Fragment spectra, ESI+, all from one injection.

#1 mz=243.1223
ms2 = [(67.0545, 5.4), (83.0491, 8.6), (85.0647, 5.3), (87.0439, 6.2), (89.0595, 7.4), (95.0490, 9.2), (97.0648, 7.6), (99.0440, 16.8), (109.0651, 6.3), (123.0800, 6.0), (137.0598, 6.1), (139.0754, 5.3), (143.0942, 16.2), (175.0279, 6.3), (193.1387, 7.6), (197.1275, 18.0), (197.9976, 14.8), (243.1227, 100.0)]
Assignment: Precursor loses C6H10O4 to 97.0648. Small ions: 109.0651 C7H9O+, 99.0440 C5H7O2+, 97.0648 C6H9O+, 95.0490 C6H7O+, 89.0595 C4H9O2+, 87.0439 C4H7O2+, 85.0647 C5H9O+, 83.0491 C5H7O+, 67.0545 C5H7+. Possible markers: 89.0595 (polyethylene glycol unit). RT 32 s.

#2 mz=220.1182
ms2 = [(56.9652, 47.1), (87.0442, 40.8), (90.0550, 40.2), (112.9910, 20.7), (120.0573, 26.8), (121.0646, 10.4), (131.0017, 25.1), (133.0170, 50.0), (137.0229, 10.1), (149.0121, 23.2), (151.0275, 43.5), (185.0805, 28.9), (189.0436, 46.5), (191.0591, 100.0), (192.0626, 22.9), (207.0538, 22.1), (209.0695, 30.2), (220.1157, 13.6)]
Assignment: Tentative composition C9H18NO5+. Much of the strong signal is not assigned to this ion. RT 33 s.

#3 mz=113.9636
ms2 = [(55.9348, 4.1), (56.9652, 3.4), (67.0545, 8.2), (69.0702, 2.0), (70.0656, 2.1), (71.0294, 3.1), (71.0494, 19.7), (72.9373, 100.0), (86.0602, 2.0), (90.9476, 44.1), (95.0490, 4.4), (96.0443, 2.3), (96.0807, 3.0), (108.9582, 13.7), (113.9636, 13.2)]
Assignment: Reads as iron adduct ion (FeC2H4NO+). Estimated probability 0.97. RT 34 s.

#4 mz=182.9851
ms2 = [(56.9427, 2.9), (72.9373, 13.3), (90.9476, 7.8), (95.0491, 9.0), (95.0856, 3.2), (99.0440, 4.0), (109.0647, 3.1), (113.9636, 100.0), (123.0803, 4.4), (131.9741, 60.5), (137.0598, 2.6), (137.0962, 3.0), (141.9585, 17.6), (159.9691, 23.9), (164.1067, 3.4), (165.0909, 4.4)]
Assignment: Reads as inorganic or metal-containing ion. A better scan would help confirm this. Estimated probability 0.78. RT 35 s.

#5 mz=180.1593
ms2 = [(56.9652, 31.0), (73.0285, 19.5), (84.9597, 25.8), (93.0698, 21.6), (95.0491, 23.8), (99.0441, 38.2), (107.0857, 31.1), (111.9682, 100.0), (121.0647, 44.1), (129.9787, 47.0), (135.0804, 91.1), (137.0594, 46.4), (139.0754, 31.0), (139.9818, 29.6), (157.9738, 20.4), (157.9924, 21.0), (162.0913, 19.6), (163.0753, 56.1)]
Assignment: Reads as inorganic or metal-containing ion. A better scan would help confirm this. Estimated probability 0.78. RT 35 s.

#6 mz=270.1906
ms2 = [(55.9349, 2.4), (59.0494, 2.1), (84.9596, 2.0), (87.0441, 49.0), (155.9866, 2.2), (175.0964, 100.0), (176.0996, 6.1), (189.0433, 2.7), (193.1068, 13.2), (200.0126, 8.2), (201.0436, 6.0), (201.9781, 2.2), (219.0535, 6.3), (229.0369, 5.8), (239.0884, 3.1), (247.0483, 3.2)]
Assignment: Tentative composition C11H28NO6+. Estimated probability 0.51. RT 35 s.
Assigned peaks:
- 87.0441 C4H7O2+
- 175.0964 C8H15O4+
- 193.1068 C8H17O5+

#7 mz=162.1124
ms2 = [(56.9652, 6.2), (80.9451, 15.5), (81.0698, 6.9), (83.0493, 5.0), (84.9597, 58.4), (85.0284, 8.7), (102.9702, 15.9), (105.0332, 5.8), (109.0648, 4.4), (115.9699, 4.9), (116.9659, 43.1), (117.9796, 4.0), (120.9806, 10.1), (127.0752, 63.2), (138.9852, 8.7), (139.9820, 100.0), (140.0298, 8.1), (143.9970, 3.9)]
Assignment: Ion C7H16NO3+, likely [M+NH4]+ of C7H12O3; structure open. Much of the strong signal is not assigned to this ion. RT 35 s.

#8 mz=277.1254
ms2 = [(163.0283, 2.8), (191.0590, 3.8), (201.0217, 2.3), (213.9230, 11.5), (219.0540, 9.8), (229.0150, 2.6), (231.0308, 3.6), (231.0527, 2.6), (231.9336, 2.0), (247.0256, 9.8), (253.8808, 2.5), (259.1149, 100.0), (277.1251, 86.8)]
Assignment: Ion C10H22NaO7+, likely [M+Na]+ of C10H22O7; structure open. A better scan would help confirm this. Estimated probability 0.81. RT 36 s.
Assigned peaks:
- 259.1149 C10H20NaO6+
- 277.1251 C10H22NaO7+ (precursor)

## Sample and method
Acquired on: Q Exactive
Study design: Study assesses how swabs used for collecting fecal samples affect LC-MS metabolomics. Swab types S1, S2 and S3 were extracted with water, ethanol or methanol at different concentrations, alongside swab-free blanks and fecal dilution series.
Method: C18 RP-UHPLC Q Exactive positive
Run type: blank
Project: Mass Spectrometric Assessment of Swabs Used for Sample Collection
